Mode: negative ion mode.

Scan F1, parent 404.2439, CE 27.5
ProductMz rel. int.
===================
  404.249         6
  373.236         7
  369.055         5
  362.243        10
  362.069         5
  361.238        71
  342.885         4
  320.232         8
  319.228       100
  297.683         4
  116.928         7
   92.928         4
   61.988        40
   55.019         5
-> Best ion formula, uncertain: C23H34NO5-.
Assigned peaks: 55.019: C3H3O- | 319.228: C20H31O3- | 361.238: C22H33O4- | 404.249: C23H34NO5- (precursor)

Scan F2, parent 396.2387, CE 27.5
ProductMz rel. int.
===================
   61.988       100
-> Best ion formula, uncertain: C21H34NO6-.

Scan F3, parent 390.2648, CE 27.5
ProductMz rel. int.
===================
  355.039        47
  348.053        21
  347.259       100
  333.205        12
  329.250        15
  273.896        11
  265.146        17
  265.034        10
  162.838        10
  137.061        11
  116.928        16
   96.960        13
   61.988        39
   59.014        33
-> Best ion formula, uncertain: C23H36NO4-.
Assigned peaks: 59.014: C2H3O2- | 137.061: C8H9O2- | 329.250: C22H33O2- | 347.259: C22H35O3-

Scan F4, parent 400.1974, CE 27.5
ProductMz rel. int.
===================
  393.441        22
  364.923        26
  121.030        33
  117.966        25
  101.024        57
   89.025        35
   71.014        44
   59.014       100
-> Best ion formula, uncertain: C19H30NO8-.
Assigned peaks: 59.014: C2H3O2- | 71.014: C3H3O2- | 89.025: C3H5O3- | 101.024: C4H5O3- | 121.030: C7H5O2-

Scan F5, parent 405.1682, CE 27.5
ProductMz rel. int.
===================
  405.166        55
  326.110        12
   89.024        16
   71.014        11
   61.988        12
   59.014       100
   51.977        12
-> Small ions: 89.024 C3H5O3-, 71.014 C3H3O2-, 59.014 C2H3O2-. Often a marker: 89.024 (lactate); isomers are possible.

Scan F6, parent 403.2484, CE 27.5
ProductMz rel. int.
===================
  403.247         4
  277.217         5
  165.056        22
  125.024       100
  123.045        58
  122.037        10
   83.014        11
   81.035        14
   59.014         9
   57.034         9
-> Tentatively 2,5,7-trihydroxy-2-[(E)-pentadec-10-enyl]-3H-chromen-4-one, CCCCC=CCCCCCCCCCC1(O)CC(=O)c2c(O)cc(O)cc2O1 or a related isomer (C24H36O5, [M-H]-).
Structure candidates for C24H36O5 [M-H]-, most likely first: 2,5,7-trihydroxy-2-[(E)-pentadec-10-enyl]-3H-chromen-4-one, CCCCC=CCCCCCCCCCC1(O)CC(=O)c2c(O)cc(O)cc2O1, p=52% | not listed, p=48%
Assigned peaks: 57.034: C3H5O- | 59.014: C2H3O2- | 81.035: C5H5O- | 83.014: C4H3O2- | 123.045: C7H7O2- | 125.024: C6H5O3- | 165.056: C9H9O3- | 277.217: C18H29O2- | 403.247: C24H35O5- (precursor)

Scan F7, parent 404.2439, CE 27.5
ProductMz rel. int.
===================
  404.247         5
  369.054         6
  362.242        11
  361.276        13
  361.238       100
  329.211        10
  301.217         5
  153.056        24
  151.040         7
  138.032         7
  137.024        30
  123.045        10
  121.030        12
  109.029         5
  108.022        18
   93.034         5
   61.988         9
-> Best ion formula, uncertain: C23H34NO5-.
Assigned peaks: 93.034: C6H5O- | 108.022: C6H4O2-• | 109.029: C6H5O2- | 121.030: C7H5O2- | 123.045: C7H7O2- | 137.024: C7H5O3- | 151.040: C8H7O3- | 153.056: C8H9O3- | 301.217: C20H29O2- | 329.211: C21H29O3- | 361.238: C22H33O4- | 404.247: C23H34NO5- (precursor)

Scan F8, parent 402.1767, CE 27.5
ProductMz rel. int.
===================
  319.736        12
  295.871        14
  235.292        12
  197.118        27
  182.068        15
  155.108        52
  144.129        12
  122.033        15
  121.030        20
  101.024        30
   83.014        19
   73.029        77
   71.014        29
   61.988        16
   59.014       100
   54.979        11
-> Formula candidates: C18H28NO9- (69% of fragment height). If C18H28NO9-: fragment formulas: 197.118 C11H17O3-, 155.108 C9H15O2-, 121.030 C7H5O2-, 101.024 C4H5O3-, 83.014 C4H3O2-, 73.029 C3H5O2-, 71.014 C3H3O2-, 59.014 C2H3O2-.

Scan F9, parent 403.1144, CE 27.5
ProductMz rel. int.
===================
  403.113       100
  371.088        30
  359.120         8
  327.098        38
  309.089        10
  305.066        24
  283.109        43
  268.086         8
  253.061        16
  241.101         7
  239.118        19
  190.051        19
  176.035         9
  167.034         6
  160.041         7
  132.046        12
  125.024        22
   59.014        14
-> Likely formula C19H20N2O8 ([M-H]-, ion C19H19N2O8-).
Assigned peaks: 59.014: C2H3O2- | 125.024: C6H5O3- | 132.046: C8H6NO- | 160.041: C9H6NO2- | 167.034: C8H7O4- | 176.035: C9H6NO3- | 190.051: C10H8NO3- | 239.118: C15H15N2O- | 253.061: C14H9N2O3- | 268.086: C15H12N2O3-• | 283.109: C16H15N2O3- | 305.066: C15H13O7- | 309.089: C17H13N2O4- | 327.098: C17H15N2O5- | 371.088: C18H15N2O7- | 403.113: C19H19N2O8- (precursor)

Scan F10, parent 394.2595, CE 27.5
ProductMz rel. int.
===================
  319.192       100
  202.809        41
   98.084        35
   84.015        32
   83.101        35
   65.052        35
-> Best ion formula, uncertain: C22H36NO5-. Some main peaks are unassigned, so the spectrum may be mixed.

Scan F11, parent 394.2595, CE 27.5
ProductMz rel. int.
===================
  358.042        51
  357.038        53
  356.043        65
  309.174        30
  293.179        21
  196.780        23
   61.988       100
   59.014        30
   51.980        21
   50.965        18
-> Best ion formula, uncertain: C22H36NO5-. Some main peaks are unassigned, so the spectrum may be mixed.

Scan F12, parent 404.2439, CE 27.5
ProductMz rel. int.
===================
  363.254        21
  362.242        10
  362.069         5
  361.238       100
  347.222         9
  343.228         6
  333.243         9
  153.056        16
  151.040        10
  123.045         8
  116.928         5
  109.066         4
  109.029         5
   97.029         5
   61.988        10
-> Best ion formula, uncertain: C23H34NO5-.
Assigned peaks: 97.029: C5H5O2- | 109.029: C6H5O2- | 109.066: C7H9O- | 123.045: C7H7O2- | 151.040: C8H7O3- | 153.056: C8H9O3- | 333.243: C21H33O3- | 343.228: C22H31O3- | 361.238: C22H33O4-

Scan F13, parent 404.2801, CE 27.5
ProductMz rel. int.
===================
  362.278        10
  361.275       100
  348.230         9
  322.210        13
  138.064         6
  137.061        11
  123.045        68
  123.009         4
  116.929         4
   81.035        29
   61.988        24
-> Best ion formula, uncertain: C24H38NO4-.
Assigned peaks: 81.035: C5H5O- | 123.045: C7H7O2- | 137.061: C8H9O2- | 361.275: C23H37O3-

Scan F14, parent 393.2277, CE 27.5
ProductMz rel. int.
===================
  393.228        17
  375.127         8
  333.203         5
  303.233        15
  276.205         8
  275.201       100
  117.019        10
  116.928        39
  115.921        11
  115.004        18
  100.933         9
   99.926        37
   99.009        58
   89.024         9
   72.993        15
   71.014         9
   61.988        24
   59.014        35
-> Best ion formula, uncertain: C22H33O6-.
Assigned peaks: 59.014: C2H3O2- | 71.014: C3H3O2- | 72.993: C2HO3- | 89.024: C3H5O3- | 99.009: C4H3O3- | 115.004: C4H3O4- | 117.019: C4H5O4- | 275.201: C18H27O2- | 303.233: C20H31O2- | 393.228: C22H33O6- (precursor)

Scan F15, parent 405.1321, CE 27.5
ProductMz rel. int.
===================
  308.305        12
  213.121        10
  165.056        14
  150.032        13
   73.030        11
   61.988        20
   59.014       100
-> Small ions: 73.030 C3H5O2-, 59.014 C2H3O2-.

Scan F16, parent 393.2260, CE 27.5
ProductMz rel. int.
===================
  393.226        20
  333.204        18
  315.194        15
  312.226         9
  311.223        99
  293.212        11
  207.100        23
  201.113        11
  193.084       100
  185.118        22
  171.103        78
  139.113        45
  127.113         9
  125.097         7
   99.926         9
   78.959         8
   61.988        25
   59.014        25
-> Mass differences fit C2H4O2 to 333.204. Small ions: 171.103 C9H15O3-, 139.113 C9H15O-, 127.113 C8H15O-, 125.097 C8H13O-, 59.014 C2H3O2-.

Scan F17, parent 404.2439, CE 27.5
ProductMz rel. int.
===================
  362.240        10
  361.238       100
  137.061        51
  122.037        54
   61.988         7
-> Mass differences fit HNCO to 361.238. Formula candidates: C23H34NO5- (68% of fragment height). If right, neutral C23H35NO5, [M-H]-. If C23H34NO5-: fragments: 361.238 C22H33O4-, 137.061 C8H9O2-.

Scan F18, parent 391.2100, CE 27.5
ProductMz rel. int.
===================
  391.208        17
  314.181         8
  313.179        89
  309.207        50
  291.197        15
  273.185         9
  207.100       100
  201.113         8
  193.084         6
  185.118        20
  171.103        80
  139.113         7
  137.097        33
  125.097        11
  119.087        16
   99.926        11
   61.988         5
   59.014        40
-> Small ions: 171.103 C9H15O3-, 139.113 C9H15O-, 137.097 C9H13O-, 125.097 C8H13O-, 119.087 C9H11-, 59.014 C2H3O2-.

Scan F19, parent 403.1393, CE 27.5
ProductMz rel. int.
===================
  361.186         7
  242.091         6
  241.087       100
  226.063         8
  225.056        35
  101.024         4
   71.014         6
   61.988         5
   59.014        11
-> Tentatively Desoxyrhaponticin, COc1ccc(C=Cc2cc(O)cc(OC3OC(CO)C(O)C(O)C3O)c2)cc1 or a related isomer (C21H24O8, [M-H]-). Likely class: Stilbenes.
Structure candidates for C21H24O8 [M-H]-, most likely first: Desoxyrhaponticin, COc1ccc(C=Cc2cc(O)cc(OC3OC(CO)C(O)C(O)C3O)c2)cc1, p=27% | Pinostilbenoside, COc1cc(O)cc(C=Cc2ccc(OC3OC(CO)C(O)C(O)C3O)cc2)c1, p=12% | 5-O-methyl-(E)-resveratrol 3-O-glucopyranoside, COc1cc(C=Cc2ccc(O)cc2)cc(OC2OC(CO)C(O)C(O)C2O)c1, p=6% | not listed, p=55%
Assigned peaks: 59.014: C2H3O2- | 71.014: C3H3O2- | 101.024: C4H5O3- | 225.056: C14H9O3- | 241.087: C15H13O3-

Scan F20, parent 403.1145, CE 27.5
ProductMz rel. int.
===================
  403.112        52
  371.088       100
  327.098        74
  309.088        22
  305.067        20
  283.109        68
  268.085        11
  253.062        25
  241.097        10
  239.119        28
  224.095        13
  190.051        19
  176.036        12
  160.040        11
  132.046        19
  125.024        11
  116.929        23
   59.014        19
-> Mass differences fit CH4O to 371.088. Formula candidates: C19H19N2O8- (84% of fragment height). If right, neutral C19H20N2O8, [M-H]-. If C19H19N2O8-: fragments: 371.088 C18H15N2O7-, 327.098 C17H15N2O5-, 309.088 C17H13N2O4-, 305.067 C15H13O7-, 283.109 C16H15N2O3-, 253.062 C14H9N2O3-, 239.119 C15H15N2O-, 190.051 C10H8NO3-, 176.036 C9H6NO3-, 160.040 C9H6NO2-, 132.046 C8H6NO-, 125.024 C6H5O3-, 59.014 C2H3O2-.

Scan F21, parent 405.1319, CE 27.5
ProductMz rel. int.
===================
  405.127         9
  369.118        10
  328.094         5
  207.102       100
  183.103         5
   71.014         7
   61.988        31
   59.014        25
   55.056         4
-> Small ions: 71.014 C3H3O2-, 59.014 C2H3O2-.

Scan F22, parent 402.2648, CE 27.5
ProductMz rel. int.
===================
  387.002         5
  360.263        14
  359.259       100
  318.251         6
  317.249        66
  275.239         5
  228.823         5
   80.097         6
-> Best ion formula, uncertain: C24H36NO4-.
Assigned peaks: 275.239: C19H31O- | 317.249: C21H33O2- | 359.259: C23H35O3-

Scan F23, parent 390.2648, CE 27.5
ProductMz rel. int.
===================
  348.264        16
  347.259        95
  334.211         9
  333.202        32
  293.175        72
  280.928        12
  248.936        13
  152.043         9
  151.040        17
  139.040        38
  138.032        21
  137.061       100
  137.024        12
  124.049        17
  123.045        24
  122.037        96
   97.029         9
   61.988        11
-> Best ion formula, uncertain: C23H36NO4-.
Assigned peaks: 97.029: C5H5O2- | 122.037: C7H6O2-• | 123.045: C7H7O2- | 137.024: C7H5O3- | 137.061: C8H9O2- | 138.032: C7H6O3-• | 139.040: C7H7O3- | 151.040: C8H7O3- | 293.175: C17H25O4- | 347.259: C22H35O3-

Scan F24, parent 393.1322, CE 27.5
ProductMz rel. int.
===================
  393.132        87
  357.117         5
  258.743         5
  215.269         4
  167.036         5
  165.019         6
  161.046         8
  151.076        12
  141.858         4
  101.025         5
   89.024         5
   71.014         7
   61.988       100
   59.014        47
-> Small ions: 161.046 C6H9O5-, 71.014 C3H3O2-, 59.014 C2H3O2-.

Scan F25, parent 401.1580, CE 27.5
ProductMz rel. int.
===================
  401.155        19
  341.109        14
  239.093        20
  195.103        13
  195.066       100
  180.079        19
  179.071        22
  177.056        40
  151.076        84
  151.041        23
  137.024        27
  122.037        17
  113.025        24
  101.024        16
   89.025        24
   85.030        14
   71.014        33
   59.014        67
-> Formula candidates: C15H30O10P- (93% of fragment height). If C15H30O10P-: fragments: 239.093 C12H15O5-, 195.103 C11H15O3-, 195.066 C10H11O4-, 179.071 C10H11O3-, 177.056 C10H9O3-, 151.076 C9H11O2-, 151.041 C8H7O3-, 137.024 C7H5O3-, 113.025 C5H5O3-, 101.024 C4H5O3-, 89.025 C3H5O3-, 85.030 C4H5O2-, 71.014 C3H3O2-, 59.014 C2H3O2-.

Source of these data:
Organism listed for the study: Ardisia japonica
Mass spectrometer: Q Exactive
Dataset: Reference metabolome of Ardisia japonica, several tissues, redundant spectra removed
